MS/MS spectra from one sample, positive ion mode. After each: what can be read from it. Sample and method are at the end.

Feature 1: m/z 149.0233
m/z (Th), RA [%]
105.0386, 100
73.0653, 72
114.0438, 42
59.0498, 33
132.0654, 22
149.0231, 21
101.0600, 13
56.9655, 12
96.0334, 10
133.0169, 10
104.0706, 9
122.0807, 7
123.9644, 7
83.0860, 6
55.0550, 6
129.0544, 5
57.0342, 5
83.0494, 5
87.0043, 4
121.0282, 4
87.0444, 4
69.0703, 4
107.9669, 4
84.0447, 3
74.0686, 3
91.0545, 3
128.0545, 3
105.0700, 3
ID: Small ions: 57.0342 C3H5O+. Retention time: 584 s.

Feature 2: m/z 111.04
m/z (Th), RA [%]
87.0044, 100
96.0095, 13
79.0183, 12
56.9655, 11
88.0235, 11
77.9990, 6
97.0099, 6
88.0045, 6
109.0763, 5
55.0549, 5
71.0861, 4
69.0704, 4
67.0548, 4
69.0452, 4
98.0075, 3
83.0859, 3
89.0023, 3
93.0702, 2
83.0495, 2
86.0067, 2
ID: Unassigned. Retention time: 580 s.

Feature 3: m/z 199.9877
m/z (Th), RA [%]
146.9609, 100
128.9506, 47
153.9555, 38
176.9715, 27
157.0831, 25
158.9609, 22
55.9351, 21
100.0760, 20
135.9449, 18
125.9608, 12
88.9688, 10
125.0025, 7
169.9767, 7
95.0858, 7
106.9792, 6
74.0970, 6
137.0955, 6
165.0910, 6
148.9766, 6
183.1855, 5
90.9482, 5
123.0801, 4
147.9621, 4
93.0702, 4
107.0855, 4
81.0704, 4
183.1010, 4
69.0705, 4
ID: Reads as inorganic or metal-containing ion. Confidence 0.80. Retention time: 597 s.

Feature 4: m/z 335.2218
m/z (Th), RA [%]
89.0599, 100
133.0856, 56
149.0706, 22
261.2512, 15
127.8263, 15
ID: Small ions: 89.0599 C4H9O2+. Possible markers: 89.0599 (polyethylene glycol unit). Retention time: 591 s.

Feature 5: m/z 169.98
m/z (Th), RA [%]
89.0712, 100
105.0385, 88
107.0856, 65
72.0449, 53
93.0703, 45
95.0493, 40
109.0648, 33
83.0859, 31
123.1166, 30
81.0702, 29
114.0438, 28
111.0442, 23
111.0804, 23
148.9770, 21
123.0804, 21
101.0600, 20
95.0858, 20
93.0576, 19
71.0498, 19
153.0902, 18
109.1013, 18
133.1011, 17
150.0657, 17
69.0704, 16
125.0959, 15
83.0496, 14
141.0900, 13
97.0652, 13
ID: Unknown. Retention time: 593 s.

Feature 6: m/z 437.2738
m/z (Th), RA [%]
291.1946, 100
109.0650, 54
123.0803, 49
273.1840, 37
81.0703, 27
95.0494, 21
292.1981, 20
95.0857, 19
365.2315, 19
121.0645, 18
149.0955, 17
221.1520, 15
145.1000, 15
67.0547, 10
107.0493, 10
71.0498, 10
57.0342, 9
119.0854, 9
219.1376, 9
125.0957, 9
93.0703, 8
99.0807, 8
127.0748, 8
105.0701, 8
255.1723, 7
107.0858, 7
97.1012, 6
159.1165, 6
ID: Small ions: 119.0854 C9H11+, 109.0650 C7H9O+, 107.0858 C8H11+, 107.0493 C7H7O+, 105.0701 C8H9+, 99.0807 C6H11O+, 97.1012 C7H13+, 95.0857 C7H11+, 95.0494 C6H7O+, 93.0703 C7H9+, 81.0703 C6H9+, 71.0498 C4H7O+, 67.0547 C5H7+, 57.0342 C3H5O+. Retention time: 597 s.

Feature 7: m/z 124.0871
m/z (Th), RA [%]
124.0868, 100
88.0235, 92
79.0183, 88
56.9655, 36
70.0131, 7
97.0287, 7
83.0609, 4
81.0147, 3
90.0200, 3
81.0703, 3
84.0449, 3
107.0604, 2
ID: No annotation. Retention time: 601 s.

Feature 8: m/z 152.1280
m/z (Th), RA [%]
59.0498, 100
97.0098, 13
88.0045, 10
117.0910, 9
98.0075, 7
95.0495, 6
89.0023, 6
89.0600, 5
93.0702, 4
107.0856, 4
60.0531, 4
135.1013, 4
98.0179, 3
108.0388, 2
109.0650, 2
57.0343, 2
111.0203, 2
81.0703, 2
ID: Not annotated. Retention time: 592 s.

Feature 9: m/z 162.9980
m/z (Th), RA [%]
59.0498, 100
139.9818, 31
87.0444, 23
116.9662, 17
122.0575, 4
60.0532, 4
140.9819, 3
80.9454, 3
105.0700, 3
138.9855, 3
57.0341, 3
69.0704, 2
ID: No confident match or formula. Retention time: 588 s.

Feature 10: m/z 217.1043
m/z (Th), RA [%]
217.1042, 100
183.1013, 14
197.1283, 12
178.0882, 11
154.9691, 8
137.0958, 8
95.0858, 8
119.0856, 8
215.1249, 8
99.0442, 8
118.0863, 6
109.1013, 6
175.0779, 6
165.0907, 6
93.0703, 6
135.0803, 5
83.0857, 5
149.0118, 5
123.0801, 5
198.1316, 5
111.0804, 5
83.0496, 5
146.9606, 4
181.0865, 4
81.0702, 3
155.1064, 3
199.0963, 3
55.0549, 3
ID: Small ions: 119.0856 C9H11+, 93.0703 C7H9+, 81.0702 C6H9+, 55.0549 C4H7+. Retention time: 603 s.

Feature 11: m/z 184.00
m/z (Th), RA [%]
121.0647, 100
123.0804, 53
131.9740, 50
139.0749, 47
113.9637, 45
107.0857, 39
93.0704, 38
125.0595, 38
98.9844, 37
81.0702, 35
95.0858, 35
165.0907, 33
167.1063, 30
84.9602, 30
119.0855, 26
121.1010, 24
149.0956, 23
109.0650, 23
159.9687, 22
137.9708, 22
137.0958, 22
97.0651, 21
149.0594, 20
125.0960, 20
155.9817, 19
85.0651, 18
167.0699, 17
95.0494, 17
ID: No annotation. Retention time: 600 s.

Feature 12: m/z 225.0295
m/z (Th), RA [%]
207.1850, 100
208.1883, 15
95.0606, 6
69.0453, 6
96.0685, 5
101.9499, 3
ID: Small ions: 69.0453 C3H5N2+. Retention time: 603 s.

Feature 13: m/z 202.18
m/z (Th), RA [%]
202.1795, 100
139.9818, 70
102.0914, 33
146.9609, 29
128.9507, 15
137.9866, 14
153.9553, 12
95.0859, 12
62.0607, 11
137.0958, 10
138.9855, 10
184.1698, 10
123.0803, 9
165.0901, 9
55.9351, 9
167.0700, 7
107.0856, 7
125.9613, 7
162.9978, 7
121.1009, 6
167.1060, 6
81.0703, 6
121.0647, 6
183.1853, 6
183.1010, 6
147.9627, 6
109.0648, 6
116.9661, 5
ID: Small ions: 102.0914 C5H12NO+, 62.0607 C2H8NO+. Retention time: 596 s.

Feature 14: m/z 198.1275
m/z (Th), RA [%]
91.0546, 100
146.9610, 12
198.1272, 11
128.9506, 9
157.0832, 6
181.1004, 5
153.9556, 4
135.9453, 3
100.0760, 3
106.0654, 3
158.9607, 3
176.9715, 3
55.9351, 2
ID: Small ions: 91.0546 C7H7+. Possible markers: 91.0546 (benzyl or tropylium). Retention time: 602 s.

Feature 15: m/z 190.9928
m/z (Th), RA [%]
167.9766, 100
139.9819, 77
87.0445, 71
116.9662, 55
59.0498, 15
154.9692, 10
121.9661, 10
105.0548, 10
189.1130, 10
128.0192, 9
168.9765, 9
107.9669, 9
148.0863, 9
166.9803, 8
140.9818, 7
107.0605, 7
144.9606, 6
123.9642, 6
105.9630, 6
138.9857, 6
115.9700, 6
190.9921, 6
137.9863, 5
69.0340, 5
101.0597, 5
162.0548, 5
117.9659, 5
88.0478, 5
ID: Reads as inorganic or metal-containing ion. Confidence 0.80. Retention time: 580 s.

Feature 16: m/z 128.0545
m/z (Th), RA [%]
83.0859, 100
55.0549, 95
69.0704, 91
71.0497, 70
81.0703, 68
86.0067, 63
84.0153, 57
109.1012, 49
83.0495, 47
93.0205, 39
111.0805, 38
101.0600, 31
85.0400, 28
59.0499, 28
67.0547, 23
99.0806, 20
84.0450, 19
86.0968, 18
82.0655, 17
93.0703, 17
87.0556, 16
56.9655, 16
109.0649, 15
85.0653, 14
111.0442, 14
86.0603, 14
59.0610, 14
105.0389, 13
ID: Small ions: 82.0655 C5H8N+, 81.0703 C6H9+, 69.0704 C5H9+, 67.0547 C5H7+, 59.0610 C2H7N2+, 59.0499 C3H7O+, 55.0549 C4H7+. Retention time: 588 s.

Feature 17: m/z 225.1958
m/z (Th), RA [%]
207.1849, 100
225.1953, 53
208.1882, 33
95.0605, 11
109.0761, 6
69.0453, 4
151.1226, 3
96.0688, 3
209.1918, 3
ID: Small ions: 109.0761 C6H9N2+, 95.0605 C5H7N2+. Retention time: 588 s.

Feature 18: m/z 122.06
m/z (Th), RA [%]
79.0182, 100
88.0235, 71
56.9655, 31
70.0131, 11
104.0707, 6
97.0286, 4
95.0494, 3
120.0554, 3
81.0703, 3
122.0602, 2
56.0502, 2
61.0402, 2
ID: Small ions: 79.0182 C5H3O+. Retention time: 593 s.

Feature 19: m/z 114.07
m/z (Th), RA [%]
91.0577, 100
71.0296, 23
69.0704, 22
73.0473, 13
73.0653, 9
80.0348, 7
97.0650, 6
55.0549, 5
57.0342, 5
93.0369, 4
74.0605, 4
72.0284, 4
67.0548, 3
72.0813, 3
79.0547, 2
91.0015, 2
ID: Small ions: 73.0653 C4H9O+, 69.0704 C5H9+, 57.0342 C3H5O+, 55.0549 C4H7+. Retention time: 598 s.

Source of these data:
Species: Streptomyces griseoflavus
MS platform: Q Exactive
Preparation in this study: LC-purified hormaomycin analysed on a Q Exactive mass spectrometer.
Sample metadata: run type: standard; material: hormaomycin (LC purified); strain: W384; method: Q Exactive
Study: hormaomycin (Streptomyces griseoflavus W384)
